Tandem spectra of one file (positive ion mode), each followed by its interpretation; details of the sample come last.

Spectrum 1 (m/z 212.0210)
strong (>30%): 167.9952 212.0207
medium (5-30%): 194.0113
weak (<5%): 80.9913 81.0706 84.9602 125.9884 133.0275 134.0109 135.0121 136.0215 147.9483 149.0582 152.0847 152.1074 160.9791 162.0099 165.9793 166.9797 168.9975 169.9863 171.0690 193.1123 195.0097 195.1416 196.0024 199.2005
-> The ion is C9H10NOS2+. A better scan would help confirm this. tR 4.0 min.

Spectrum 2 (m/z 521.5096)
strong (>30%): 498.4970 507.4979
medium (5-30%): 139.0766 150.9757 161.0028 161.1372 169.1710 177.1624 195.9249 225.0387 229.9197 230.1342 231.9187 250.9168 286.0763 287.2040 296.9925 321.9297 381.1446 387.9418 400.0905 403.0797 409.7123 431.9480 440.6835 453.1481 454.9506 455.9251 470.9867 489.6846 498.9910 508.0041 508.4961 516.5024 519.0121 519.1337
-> Low-mass fragments fit 169.1710 C10H21N2+, 139.0766 C8H11O2+. No formula scored well. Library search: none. tR 4.0 min.

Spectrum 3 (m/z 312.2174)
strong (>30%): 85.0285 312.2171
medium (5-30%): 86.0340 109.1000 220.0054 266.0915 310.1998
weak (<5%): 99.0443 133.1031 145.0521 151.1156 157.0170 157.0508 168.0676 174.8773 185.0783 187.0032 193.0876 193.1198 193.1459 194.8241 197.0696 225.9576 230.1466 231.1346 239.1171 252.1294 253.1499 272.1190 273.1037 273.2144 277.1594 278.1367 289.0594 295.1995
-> Best ion formula, uncertain: C17H30NO4+. Estimated probability 0.80. tR 4.0 min.
Peaks: 85.0285 C4H5O2+; 99.0443 C5H7O2+; 157.0508 C7H9O4+; 312.2171 C17H30NO4+ (precursor)

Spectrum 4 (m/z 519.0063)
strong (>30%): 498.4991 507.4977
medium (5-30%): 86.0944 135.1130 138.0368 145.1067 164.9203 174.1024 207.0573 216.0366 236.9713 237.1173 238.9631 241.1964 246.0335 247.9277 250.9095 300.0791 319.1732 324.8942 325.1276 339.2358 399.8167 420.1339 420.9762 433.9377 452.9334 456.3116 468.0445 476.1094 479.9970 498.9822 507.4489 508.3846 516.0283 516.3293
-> Low-mass fragments fit 174.1024 C10H12N3+, 135.1130 C5H15N2O2+. No formula scored well. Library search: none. tR 4.0 min.

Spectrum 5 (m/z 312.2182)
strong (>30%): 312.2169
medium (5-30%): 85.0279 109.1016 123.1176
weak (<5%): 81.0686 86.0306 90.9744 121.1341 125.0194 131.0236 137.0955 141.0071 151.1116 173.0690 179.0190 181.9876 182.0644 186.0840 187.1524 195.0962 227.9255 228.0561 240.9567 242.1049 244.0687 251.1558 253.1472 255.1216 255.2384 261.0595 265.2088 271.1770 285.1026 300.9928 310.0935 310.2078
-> The ion is C17H30NO4+. tR 4.1 min.

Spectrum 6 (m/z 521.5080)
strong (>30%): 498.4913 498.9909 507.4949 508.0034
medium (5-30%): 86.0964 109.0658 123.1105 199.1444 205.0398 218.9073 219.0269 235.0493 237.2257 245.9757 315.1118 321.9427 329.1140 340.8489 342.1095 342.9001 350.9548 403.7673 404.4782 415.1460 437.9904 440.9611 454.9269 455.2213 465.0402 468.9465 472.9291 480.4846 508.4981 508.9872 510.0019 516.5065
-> Low-mass fragments fit 109.0658 C7H9O+, 86.0964 C5H12N+. No formula scored well. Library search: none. tR 4.1 min.

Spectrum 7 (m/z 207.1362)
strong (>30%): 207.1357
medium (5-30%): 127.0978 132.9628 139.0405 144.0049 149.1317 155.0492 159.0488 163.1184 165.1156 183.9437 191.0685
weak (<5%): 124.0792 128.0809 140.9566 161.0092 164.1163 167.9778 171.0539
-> Best ion formula, uncertain: C11H20NaO2+. This ion alone may not settle the call. tR 4.1 min.

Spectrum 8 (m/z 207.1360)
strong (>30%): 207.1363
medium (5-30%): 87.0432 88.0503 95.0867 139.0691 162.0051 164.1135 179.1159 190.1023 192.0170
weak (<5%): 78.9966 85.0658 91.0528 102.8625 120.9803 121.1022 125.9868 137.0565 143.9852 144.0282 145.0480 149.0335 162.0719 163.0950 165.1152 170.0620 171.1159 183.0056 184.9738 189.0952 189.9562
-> Best ion formula, uncertain: C11H20NaO2+. This ion alone may not settle the call. tR 4.2 min.

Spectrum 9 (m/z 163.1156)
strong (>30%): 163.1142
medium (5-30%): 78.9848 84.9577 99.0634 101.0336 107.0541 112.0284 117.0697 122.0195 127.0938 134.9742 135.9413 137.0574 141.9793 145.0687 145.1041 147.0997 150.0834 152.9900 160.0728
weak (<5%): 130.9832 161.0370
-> Best ion formula, uncertain: C8H19OS+. A better scan would help confirm this. tR 4.2 min.

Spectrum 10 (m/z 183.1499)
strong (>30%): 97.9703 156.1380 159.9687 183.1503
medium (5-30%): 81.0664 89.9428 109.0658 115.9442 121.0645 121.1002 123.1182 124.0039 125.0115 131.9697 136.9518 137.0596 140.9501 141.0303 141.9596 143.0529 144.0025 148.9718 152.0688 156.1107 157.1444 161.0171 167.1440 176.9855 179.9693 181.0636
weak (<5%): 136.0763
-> Best ion formula, uncertain: C10H19N2O+. Some main peaks are unassigned, so the spectrum may be mixed. tR 4.2 min.

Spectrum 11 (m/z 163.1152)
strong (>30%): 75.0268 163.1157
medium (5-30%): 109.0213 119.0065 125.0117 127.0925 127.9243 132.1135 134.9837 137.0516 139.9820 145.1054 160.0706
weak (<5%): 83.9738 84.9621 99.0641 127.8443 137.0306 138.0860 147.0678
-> Likely formula C8H18OS ([M+H]+, ion C8H19OS+). tR 4.2 min.

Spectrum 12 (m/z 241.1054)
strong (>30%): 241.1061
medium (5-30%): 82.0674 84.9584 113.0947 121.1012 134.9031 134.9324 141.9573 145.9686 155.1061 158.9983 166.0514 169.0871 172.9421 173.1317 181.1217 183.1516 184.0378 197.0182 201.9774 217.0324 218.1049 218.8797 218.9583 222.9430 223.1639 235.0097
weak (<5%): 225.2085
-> Mass differences fit C3H2O3 to 155.1061. Low-mass fragments fit 169.0871 C9H13O3+, 121.1012 C9H13+. No formula scored well. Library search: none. tR 4.3 min.

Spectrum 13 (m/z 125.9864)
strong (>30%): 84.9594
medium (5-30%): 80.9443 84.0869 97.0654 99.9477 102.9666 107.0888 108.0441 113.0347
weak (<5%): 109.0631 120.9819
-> Likely calcium adduct ion: CaC3H4NO2+. Estimated probability 0.65. tR 4.3 min.

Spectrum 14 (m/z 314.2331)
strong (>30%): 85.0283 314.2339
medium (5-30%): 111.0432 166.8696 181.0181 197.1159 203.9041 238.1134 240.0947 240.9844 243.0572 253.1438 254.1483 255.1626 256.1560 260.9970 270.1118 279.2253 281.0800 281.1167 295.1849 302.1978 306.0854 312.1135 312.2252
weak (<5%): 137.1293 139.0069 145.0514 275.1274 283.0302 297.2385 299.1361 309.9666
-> Best ion formula, uncertain: C17H32NO4+. tR 4.3 min.

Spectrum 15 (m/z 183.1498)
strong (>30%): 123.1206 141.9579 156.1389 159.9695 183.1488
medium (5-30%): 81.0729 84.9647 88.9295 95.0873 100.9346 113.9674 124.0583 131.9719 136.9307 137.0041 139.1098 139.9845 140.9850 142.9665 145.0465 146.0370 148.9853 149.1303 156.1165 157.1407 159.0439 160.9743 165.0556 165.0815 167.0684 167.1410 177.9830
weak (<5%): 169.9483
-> Best ion formula, uncertain: C10H19N2O+. Some main peaks are unassigned, so the spectrum may be mixed. tR 4.4 min.

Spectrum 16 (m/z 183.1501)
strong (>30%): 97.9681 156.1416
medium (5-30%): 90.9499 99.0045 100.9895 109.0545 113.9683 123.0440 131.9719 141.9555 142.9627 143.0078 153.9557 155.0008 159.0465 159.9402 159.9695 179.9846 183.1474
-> The ion is C10H19N2O+. A better scan would help confirm this. Some main peaks are unassigned, so the spectrum may be mixed. tR 4.4 min.

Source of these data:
Species: Homo sapiens
MS platform: maXis 4G
Preparation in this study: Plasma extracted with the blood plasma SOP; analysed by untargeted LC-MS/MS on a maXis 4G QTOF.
Material: blood plasma
Clinical group: liver cirrhosis
Data set: Nobel twin study blood plasma
